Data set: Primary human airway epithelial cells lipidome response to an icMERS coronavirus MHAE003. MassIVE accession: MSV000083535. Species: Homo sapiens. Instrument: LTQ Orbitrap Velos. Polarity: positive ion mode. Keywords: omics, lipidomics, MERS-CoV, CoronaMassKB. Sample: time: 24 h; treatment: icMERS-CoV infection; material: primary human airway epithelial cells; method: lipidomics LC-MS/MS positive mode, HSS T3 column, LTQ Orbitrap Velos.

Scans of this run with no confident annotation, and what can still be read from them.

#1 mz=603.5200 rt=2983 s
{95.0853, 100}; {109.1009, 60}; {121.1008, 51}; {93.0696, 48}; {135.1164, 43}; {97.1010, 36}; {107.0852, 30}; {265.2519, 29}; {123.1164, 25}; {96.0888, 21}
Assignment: Fragments with one fitting formula: 135.1164 C10H15+, 123.1164 C9H15+, 121.1008 C9H13+, 109.1009 C8H13+, 107.0852 C8H11+, 97.1010 C7H13+, 95.0853 C7H11+, 93.0696 C7H9+. Ranked ion formulas (unconfirmed): C41H67N2O+, score 0.17; C35H71O7+, score 0.12. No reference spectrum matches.

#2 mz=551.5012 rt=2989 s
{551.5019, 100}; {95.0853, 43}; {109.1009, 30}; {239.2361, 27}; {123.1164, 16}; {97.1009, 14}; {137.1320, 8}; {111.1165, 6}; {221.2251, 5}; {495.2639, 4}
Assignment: Ion formula C35H67O4+; adduct and structure open. Class: Glycerolipids. Estimated probability 1.00.
Peak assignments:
95.0853 C7H11+
97.1009 C7H13+
109.1009 C8H13+
111.1165 C8H15+
123.1164 C9H15+
137.1320 C10H17+
221.2251 C16H29+
239.2361 C16H31O+
551.5019 C35H67O4+ (precursor)

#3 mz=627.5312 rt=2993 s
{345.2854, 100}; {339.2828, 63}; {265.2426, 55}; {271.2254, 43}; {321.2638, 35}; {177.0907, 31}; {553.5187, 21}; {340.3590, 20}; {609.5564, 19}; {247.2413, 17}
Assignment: Tentative composition C41H71O4+. Much of the strong signal is not assigned to this ion.

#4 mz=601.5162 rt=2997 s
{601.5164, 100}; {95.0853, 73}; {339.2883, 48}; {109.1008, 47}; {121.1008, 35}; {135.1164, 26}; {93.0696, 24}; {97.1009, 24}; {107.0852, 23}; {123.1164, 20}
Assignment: C39H69O4+; most likely C39H70O5 as [M+H-H2O]+. No structure assigned. Estimated probability 0.83.
Peak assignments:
93.0696 C7H9+
95.0853 C7H11+
97.1009 C7H13+
107.0852 C8H11+
109.1008 C8H13+
121.1008 C9H13+
123.1164 C9H15+
135.1164 C10H15+
339.2883 C21H39O3+
601.5164 C39H69O4+ (precursor)

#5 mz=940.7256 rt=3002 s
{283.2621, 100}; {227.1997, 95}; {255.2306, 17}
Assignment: Tentatively CCCCCCCCCCCCCCCC(=O)OCCOCCOCCOCCOCCOCCOCCOCCOCCOCCOCCOC(=O)CCCCCCCCCCC or a related isomer (C50H98O14, [M+NH4]+). Class: Glycerolipids. Estimated probability 0.63.
Peak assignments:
227.1997 C14H27O2+
255.2306 C16H31O2+
283.2621 C18H35O2+
Ranked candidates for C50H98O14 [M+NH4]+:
CCCCCCCCCCCCCCCC(=O)OCCOCCOCCOCCOCCOCCOCCOCCOCCOCCOCCOC(=O)CCCCCCCCCCC 63%
none of these 37%

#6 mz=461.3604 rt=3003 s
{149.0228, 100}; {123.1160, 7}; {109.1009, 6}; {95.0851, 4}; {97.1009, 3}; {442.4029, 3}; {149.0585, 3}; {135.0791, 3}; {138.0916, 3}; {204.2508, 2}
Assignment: C29H49O4+; most likely C29H48O4 as [M+H]+. No structure assigned. Class: Benzene and substituted derivatives. Estimated probability 0.90.
Peak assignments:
95.0851 C7H11+
109.1009 C8H13+
123.1160 C9H15+
149.0228 C8H5O3+
Ranked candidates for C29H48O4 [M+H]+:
1-O-decyl 2-O-undecyl benzene-1,2-dicarboxylate, CCCCCCCCCCCOC(=O)c1ccccc1C(=O)OCCCCCCCCCC 19%
2-henicosoxycarbonylbenzoic acid, CCCCCCCCCCCCCCCCCCCCCOC(=O)c1ccccc1C(=O)O 7%
1-O-decyl 2-O-(9-methyldecyl) benzene-1,2-dicarboxylate, CCCCCCCCCCOC(=O)c1ccccc1C(=O)OCCCCCCCCC(C)C 3%
none of these 71%

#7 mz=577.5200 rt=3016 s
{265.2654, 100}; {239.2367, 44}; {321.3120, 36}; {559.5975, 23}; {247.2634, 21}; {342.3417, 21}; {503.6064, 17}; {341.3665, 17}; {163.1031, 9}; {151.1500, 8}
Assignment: Ion formula C37H69O4+; adduct and structure open. This scan alone may not settle the call.

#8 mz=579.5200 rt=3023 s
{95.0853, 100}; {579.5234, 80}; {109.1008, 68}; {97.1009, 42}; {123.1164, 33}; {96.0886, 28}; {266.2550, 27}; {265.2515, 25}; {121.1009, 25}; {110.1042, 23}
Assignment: Fragments with one fitting formula: 123.1164 C9H15+, 121.1009 C9H13+, 109.1008 C8H13+, 97.1009 C7H13+, 95.0853 C7H11+. No confident formula. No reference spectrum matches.

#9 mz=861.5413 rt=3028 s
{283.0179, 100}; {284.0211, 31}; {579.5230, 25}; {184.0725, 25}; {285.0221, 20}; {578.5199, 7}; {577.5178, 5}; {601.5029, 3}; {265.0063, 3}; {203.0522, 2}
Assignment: Tentatively the lipid PI 34:0 (C43H83O13P, [M+Na]+). Estimated probability 0.50.
Peak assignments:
184.0725 C9H12O4+•
283.0179 C6H13NaO9P+

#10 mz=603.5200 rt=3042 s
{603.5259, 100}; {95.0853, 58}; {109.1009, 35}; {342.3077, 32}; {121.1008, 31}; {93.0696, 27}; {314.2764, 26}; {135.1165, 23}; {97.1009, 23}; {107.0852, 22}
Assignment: Fragments with one fitting formula: 135.1165 C10H15+, 121.1008 C9H13+, 109.1009 C8H13+, 107.0852 C8H11+, 97.1009 C7H13+, 95.0853 C7H11+, 93.0696 C7H9+. No confident formula. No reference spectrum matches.

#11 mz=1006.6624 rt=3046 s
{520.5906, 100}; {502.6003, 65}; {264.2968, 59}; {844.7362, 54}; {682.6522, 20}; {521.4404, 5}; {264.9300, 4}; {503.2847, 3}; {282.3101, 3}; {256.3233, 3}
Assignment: Ion formula C52H96NO17+; adduct and structure open. This scan alone may not settle the call. Much of the strong signal is not assigned to this ion.

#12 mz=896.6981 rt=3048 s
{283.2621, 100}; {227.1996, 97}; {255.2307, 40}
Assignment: Tentatively CCCCCCCCCCCCCCCC(=O)OCCOCCOCCOCCOCCOCCOCCOCCOCCOCCOC(=O)CCCCCCCCCCC or a related isomer (C48H94O13, [M+NH4]+). Class: Glycerolipids. Estimated probability 0.59.
Peak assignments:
227.1996 C14H27O2+
255.2307 C16H31O2+
283.2621 C18H35O2+
Ranked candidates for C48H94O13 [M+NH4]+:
CCCCCCCCCCCCCCCC(=O)OCCOCCOCCOCCOCCOCCOCCOCCOCCOCCOC(=O)CCCCCCCCCCC 59%
none of these 41%

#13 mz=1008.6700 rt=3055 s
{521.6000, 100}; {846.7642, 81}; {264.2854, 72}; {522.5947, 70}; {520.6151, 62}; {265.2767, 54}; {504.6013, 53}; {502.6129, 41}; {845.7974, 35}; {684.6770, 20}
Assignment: Tentative composition C52H96NO17+. The selected precursor is its M+2 isotope peak.

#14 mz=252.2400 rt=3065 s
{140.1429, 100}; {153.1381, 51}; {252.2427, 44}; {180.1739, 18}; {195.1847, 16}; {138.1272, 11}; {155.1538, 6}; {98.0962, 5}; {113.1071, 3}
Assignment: C15H30N3+; most likely C15H29N3 as [M+H]+. No structure assigned. Estimated probability 0.76.
Peak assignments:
98.0962 C6H12N+
138.1272 C9H16N+
140.1429 C9H18N+
153.1381 C9H17N2+ (loss of C6H13N)
155.1538 C9H19N2+ (loss of C6H11N)
180.1739 C12H22N+ (loss of C3H8N2)
195.1847 C12H23N2+ (loss of C3H7N)
252.2427 C15H30N3+ (precursor)

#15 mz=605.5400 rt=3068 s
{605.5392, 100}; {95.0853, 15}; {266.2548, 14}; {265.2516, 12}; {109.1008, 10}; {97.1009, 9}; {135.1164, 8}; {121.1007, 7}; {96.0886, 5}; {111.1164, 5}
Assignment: Fragments with one fitting formula: 135.1164 C10H15+, 121.1007 C9H13+, 111.1164 C8H15+, 109.1008 C8H13+, 97.1009 C7H13+, 95.0853 C7H11+. No confident formula. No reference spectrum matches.

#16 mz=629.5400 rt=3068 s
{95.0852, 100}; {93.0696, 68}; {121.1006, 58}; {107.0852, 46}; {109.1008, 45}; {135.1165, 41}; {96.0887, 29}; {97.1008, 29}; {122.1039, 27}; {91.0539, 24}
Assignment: Fragments with one fitting formula: 135.1165 C10H15+, 121.1006 C9H13+, 109.1008 C8H13+, 107.0852 C8H11+, 97.1008 C7H13+, 95.0852 C7H11+, 93.0696 C7H9+, 91.0539 C7H7+. Commonly read as 91.0539 (benzyl or tropylium), though other structures fit. No confident formula. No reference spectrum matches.

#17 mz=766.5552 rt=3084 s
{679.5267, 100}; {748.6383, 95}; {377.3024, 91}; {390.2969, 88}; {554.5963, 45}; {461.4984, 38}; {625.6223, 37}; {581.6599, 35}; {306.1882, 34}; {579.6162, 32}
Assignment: Tentative composition C40H81NO10P+. This scan alone may not settle the call.

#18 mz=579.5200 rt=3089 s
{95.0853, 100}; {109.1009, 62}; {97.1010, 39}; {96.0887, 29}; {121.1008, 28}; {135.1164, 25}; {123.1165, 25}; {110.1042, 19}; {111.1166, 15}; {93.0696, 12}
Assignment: Fragments with one fitting formula: 135.1164 C10H15+, 123.1165 C9H15+, 121.1008 C9H13+, 111.1166 C8H15+, 109.1009 C8H13+, 97.1010 C7H13+, 95.0853 C7H11+, 93.0696 C7H9+. No confident formula. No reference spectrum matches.

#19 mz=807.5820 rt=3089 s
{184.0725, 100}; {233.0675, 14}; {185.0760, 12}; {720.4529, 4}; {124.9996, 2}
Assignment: Likely the lipid PC 34:2;O2 (C42H80NO10P, [M+NH4]+). Estimated probability 0.84.
Peak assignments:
184.0725 C5H15NO4P+
233.0675 C8H14N2O4P+

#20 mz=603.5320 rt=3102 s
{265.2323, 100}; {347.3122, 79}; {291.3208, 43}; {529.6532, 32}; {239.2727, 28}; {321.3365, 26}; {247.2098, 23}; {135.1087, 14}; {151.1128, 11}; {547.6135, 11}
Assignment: Ion formula C39H71O4+; adduct and structure open. This scan alone may not settle the call.

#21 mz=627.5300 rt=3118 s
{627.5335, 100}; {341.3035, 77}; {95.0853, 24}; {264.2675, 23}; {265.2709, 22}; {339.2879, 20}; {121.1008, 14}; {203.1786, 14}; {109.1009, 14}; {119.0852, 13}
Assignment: Tentative composition C41H71O4+. This scan alone may not settle the call. Estimated probability 0.65.
Peak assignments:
95.0853 C7H11+
109.1009 C8H13+
119.0852 C9H11+
121.1008 C9H13+
203.1786 C15H23+
339.2879 C21H39O3+
341.3035 C21H41O3+
627.5335 C41H71O4+ (precursor)

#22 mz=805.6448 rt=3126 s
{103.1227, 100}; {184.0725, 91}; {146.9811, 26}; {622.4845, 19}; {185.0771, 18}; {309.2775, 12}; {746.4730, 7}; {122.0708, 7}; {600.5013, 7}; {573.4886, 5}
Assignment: Fragments with one fitting formula: 122.0708 C6H8N3+, 103.1227 C5H15N2+. No confident formula. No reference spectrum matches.

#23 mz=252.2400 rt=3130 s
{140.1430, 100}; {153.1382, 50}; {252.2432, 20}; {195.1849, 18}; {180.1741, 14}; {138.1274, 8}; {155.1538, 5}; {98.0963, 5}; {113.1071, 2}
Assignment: C15H30N3+; most likely C15H29N3 as [M+H]+. No structure assigned. Estimated probability 0.76.
Peak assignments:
98.0963 C6H12N+
138.1274 C9H16N+
140.1430 C9H18N+
153.1382 C9H17N2+ (loss of C6H13N)
155.1538 C9H19N2+ (loss of C6H11N)
180.1741 C12H22N+ (loss of C3H8N2)
195.1849 C12H23N2+ (loss of C3H7N)
252.2432 C15H30N3+ (precursor)

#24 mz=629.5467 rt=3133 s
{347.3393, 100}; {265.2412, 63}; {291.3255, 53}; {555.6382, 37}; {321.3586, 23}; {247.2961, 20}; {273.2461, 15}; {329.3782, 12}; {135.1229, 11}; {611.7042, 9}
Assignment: Ion formula C41H73O4+; adduct and structure open. This scan alone may not settle the call. Much of the strong signal is not assigned to this ion.

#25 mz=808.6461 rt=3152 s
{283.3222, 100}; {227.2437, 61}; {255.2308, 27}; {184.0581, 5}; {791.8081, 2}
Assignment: Ion formula C44H90NO11+; adduct and structure open. Class: Glycerolipids. This scan alone may not settle the call. Estimated probability 0.97.
Peak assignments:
255.2308 C16H31O2+

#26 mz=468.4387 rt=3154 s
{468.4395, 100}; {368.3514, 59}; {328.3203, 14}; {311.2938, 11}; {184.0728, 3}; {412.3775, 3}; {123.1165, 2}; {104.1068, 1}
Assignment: [M+H]+ of C29H57NO3; probably CCCCCCCCCCCCCCCCCC(=O)OCCN1C(C)(C)CC(O)CC1(C)C or a near isomer. Class: Fatty Acyls. Estimated probability 0.74.
Peak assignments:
311.2938 C20H39O2+
328.3203 C20H42NO2+
368.3514 C23H46NO2+
412.3775 C25H50NO3+ (loss of C4H8)
468.4395 C29H58NO3+ (precursor)
Ranked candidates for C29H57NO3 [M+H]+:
CCCCCCCCCCCCCCCCCC(=O)OCCN1C(C)(C)CC(O)CC1(C)C 74%
none of these 26%

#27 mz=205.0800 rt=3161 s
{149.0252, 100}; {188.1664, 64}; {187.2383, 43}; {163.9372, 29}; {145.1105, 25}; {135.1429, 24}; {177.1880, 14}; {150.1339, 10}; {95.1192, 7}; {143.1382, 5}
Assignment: Tentative composition C6H10N6NaO+. Much of the strong signal is not assigned to this ion.

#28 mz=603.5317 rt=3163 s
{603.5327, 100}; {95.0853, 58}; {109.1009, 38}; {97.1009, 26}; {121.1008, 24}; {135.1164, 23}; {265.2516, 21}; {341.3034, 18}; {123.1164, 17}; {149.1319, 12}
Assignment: C39H71O4+; most likely C39H72O5 as [M+H-H2O]+. No structure assigned. Class: Glycerolipids. Estimated probability 0.90.
Peak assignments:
95.0853 C7H11+
97.1009 C7H13+
109.1009 C8H13+
121.1008 C9H13+
123.1164 C9H15+
135.1164 C10H15+
149.1319 C11H17+
265.2516 C18H33O+
341.3034 C21H41O3+
603.5327 C39H71O4+ (precursor)

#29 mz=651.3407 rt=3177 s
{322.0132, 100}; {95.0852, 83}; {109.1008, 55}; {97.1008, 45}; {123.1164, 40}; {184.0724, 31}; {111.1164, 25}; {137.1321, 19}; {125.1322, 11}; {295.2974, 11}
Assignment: Fragments with one fitting formula: 137.1321 C10H17+, 125.1322 C9H17+, 123.1164 C9H15+, 111.1164 C8H15+, 109.1008 C8H13+, 97.1008 C7H13+, 95.0852 C7H11+. No confident formula. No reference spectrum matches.

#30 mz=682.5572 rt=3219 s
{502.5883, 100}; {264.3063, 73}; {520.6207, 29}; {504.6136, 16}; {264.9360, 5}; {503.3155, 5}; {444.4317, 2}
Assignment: Reads as inorganic or metal-containing ion. Estimated probability 0.80.
